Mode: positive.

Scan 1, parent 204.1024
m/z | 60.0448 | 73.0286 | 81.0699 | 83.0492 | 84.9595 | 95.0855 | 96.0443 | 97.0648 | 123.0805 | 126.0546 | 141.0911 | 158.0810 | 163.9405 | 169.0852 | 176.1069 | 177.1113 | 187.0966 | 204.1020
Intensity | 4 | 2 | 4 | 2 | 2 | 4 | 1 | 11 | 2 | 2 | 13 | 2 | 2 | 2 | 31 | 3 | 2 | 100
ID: Ion formula probably C12H14NO2+. (p = 0.78). Observed at 0.9 min.
Fragment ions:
- 204.1020 = C12H14NO2+ precursor
- 176.1069 = C11H14NO+ (CO lost)
- 126.0546 = C6H8NO2+ (C6H6 lost)
- 123.0805 = C8H11O+ (C4H3NO lost)
- 97.0648 = C6H9O+ (C6H5NO lost)
- 96.0443 = C5H6NO+ (C7H8O lost)
- 95.0855 = C7H11+ (C5H3NO2 lost)
- 83.0492 = C5H7O+ (C7H7NO lost)
- 81.0699 = C6H9+ (C6H5NO2 lost)
- 73.0286 = C3H5O2+ (C9H9N lost)
- 60.0448 = C2H6NO+ (C10H8O lost)

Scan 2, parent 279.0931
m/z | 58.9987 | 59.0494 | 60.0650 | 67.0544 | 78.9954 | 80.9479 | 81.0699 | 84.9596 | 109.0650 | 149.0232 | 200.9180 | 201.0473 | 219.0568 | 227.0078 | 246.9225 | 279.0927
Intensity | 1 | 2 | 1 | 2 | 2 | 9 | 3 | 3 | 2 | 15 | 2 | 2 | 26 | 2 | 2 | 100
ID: Ion formula probably C18H16OP+. Observed at 0.9 min.

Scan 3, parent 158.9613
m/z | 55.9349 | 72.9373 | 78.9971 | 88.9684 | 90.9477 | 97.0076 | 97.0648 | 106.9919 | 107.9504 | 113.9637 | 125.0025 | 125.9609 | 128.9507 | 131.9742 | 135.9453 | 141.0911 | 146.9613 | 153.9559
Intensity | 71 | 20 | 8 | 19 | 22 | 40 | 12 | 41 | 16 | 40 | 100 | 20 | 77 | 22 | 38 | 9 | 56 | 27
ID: Reads as inorganic or metal-containing ion. (p = 0.80). Observed at 1.0 min.

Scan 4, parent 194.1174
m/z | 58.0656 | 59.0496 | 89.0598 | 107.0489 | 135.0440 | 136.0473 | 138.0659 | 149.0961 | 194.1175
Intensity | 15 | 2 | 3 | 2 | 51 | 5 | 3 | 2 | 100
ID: Tentatively (4-carboxyphenyl)methyl-trimethylazanium, C[N+](C)(C)Cc1ccc(C(=O)O)cc1 or a related isomer (C11H16NO2, [M]+). (p = 0.52). Observed at 1.1 min.
Fragment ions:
- 194.1175 = C11H16NO2+ precursor
- 149.0961 = C10H13O+ (CH3NO lost)
- 135.0440 = C8H7O2+ (C3H9N lost)
- 107.0489 = C7H7O+ (C4H9NO lost)
- 59.0496 = C3H7O+ (C8H9NO lost)
- 58.0656 = C3H8N+ (C8H8O2 lost)
Candidates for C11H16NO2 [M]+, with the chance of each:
- (4-carboxyphenyl)methyl-trimethylazanium, C[N+](C)(C)Cc1ccc(C(=O)O)cc1 (0.39)
- (3-carboxyphenyl)methyl-trimethylazanium, C[N+](C)(C)Cc1cccc(C(=O)O)c1 (0.06)
- something else (0.55)

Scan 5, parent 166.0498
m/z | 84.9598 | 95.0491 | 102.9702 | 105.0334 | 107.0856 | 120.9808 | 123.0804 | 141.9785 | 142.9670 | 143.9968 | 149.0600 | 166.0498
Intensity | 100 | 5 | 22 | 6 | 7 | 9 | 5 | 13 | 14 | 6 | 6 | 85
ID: Ion formula probably C8H8NO3+. This spectrum alone may not be enough to confirm it. Some main peaks are unassigned, so the spectrum may be mixed. Observed at 1.2 min.

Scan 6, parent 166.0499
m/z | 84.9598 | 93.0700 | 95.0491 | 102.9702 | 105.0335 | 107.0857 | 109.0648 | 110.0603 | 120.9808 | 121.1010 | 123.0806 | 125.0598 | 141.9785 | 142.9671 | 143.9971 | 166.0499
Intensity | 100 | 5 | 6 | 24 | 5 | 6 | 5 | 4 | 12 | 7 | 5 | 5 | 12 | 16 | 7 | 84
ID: Ion formula probably C8H8NO3+. This spectrum alone may not be enough to confirm it. Some main peaks are unassigned, so the spectrum may be mixed. Observed at 1.0 min.

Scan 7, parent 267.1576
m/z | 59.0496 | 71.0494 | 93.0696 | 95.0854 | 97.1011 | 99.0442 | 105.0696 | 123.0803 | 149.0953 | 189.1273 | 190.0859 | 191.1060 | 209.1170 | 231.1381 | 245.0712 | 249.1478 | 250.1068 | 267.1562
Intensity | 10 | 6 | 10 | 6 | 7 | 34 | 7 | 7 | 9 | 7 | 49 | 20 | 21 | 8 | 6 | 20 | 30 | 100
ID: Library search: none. Formula: undetermined. Losses from the precursor: H2O to 249.1478. By mass alone: 105.0696 C8H9+, 97.1011 C7H13+, 95.0854 C7H11+, 93.0696 C7H9+, 59.0496 C3H7O+. Observed at 1.1 min.

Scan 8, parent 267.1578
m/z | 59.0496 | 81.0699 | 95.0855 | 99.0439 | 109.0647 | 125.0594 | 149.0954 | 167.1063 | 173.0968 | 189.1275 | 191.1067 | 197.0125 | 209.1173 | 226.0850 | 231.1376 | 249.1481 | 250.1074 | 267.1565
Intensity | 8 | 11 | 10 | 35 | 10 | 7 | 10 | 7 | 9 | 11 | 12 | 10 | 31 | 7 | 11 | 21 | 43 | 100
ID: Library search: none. Formula: undetermined. Losses from the precursor: H2O to 249.1481, 2 H2O to 231.1376. By mass alone: 95.0855 C7H11+, 81.0699 C6H9+, 59.0496 C3H7O+. Observed at 0.9 min.

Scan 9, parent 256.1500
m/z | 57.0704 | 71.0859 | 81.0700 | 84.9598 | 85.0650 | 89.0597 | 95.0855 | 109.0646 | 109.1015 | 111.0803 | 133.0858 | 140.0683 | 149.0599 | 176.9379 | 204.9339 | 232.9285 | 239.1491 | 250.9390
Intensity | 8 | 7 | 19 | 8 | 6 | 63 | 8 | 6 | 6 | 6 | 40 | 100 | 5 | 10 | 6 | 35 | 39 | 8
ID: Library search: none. Formula: undetermined. By mass alone: 109.1015 C8H13+, 89.0597 C4H9O2+, 71.0859 C5H11+, 57.0704 C4H9+. Possible markers: 89.0597 (polyethylene glycol unit). Observed at 1.0 min.

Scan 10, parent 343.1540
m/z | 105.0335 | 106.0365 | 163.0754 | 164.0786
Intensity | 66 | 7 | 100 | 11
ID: Tentatively Di(propylene glycol) dibenzoate, CC(COCC(C)OC(=O)c1ccccc1)OC(=O)c1ccccc1 (C20H22O5, [M+H]+). Class: Benzene and substituted derivatives. (p = 0.61). Observed at 1.0 min.
Fragment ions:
- 163.0754 = C10H11O2+ (C10H12O3 lost)
- 105.0335 = C7H5O+
Candidates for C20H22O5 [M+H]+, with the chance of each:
- Di(propylene glycol) dibenzoate, CC(COCC(C)OC(=O)c1ccccc1)OC(=O)c1ccccc1 (0.61)
- 2-(2-benzoyloxypropoxy)propyl benzoate, CC(COC(=O)c1ccccc1)OCC(C)OC(=O)c1ccccc1 (0.11)
- 3-(3-benzoyloxypropoxy)propyl benzoate, O=C(OCCCOCCCOC(=O)c1ccccc1)c1ccccc1 (0.10)
- 2-(1-benzoyloxypropan-2-yloxy)propyl benzoate, CC(COC(=O)c1ccccc1)OC(C)COC(=O)c1ccccc1 (0.09)
- something else (0.09)

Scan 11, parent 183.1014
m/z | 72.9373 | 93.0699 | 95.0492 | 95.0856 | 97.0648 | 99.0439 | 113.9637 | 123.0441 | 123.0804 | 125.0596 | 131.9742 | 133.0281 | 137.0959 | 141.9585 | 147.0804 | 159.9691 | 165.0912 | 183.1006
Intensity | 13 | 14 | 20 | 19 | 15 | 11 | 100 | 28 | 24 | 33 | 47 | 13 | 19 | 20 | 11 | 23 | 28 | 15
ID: Likely formula C10H14O3 ([M+H]+, ion C10H15O3+). (p = 0.81). Observed at 1.0 min.
Fragment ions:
- 183.1006 = C10H15O3+ precursor
- 165.0912 = C10H13O2+ (H2O lost)
- 147.0804 = C10H11O+ (2 H2O lost)
- 137.0959 = C9H13O+ (CH2O2 lost)
- 125.0596 = C7H9O2+ (C3H6O lost)
- 123.0804 = C8H11O+ (C2H4O2 lost)
- 123.0441 = C7H7O2+ (C3H8O lost)
- 99.0439 = C5H7O2+ (C5H8O lost)
- 97.0648 = C6H9O+ (C4H6O2 lost)
- 95.0856 = C7H11+ (C3H4O3 lost)
- 95.0492 = C6H7O+ (C4H8O2 lost)
- 93.0699 = C7H9+ (C3H6O3 lost)

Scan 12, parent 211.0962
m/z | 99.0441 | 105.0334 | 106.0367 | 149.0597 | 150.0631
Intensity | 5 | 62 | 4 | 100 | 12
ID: Tentatively 2-(2-Hydroxyethoxy)ethyl benzoate, O=C(OCCOCCO)c1ccccc1 or a related isomer (C11H14O4, [M+H]+). (p = 0.52). Observed at 0.9 min.
Fragment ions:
- 149.0597 = C9H9O2+ (C2H6O2 lost)
- 105.0334 = C7H5O+ (C4H10O3 lost)
- 99.0441 = C5H7O2+ (C6H8O2 lost)
Candidates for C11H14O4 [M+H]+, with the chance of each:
- 2-(2-Hydroxyethoxy)ethyl benzoate, O=C(OCCOCCO)c1ccccc1 (0.44)
- something else (0.56)

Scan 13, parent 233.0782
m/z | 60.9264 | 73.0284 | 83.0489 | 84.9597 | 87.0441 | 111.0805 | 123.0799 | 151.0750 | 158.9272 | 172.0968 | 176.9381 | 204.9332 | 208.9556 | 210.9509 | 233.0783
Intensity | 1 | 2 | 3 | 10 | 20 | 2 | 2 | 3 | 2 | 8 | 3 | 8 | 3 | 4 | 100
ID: Ion formula probably C11H14NaO4+. A better scan would help confirm this. Observed at 0.9 min.

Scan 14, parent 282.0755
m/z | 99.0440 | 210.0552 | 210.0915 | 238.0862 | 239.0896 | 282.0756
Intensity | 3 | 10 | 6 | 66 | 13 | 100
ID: Likely formula C16H11NO4 ([M+H]+, ion C16H12NO4+). (p = 0.81). Observed at 0.9 min.
Fragment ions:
- 282.0756 = C16H12NO4+ precursor
- 238.0862 = C15H12NO2+ (CO2 lost)
- 210.0915 = C14H12NO+ (C2O3 lost)
- 210.0552 = C13H8NO2+ (C3H4O2 lost)

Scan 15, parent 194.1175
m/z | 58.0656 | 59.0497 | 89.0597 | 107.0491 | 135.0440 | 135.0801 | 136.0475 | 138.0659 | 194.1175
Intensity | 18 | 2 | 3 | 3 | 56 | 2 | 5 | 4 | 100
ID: Tentatively (4-carboxyphenyl)methyl-trimethylazanium, C[N+](C)(C)Cc1ccc(C(=O)O)cc1 or a related isomer (C11H16NO2, [M]+). (p = 0.52). Observed at 0.9 min.
Fragment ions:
- 194.1175 = C11H16NO2+ precursor
- 135.0801 = C9H11O+ (C2H5NO lost)
- 135.0440 = C8H7O2+ (C3H9N lost)
- 107.0491 = C7H7O+ (C4H9NO lost)
- 59.0497 = C3H7O+ (C8H9NO lost)
- 58.0656 = C3H8N+ (C8H8O2 lost)
Candidates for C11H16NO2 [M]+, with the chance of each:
- (4-carboxyphenyl)methyl-trimethylazanium, C[N+](C)(C)Cc1ccc(C(=O)O)cc1 (0.38)
- (3-carboxyphenyl)methyl-trimethylazanium, C[N+](C)(C)Cc1cccc(C(=O)O)c1 (0.06)
- something else (0.56)

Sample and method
Organism: Homo sapiens
MS platform: Q Exactive
Study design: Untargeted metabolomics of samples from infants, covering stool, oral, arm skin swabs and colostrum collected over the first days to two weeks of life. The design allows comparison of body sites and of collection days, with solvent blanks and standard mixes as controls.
Run details: method: C18 reverse phase, positive ESI, Q Exactive; extract: ethanol-water (9:1); run type: standard
Keywords: SEED, untargeted metabolomics, fecal
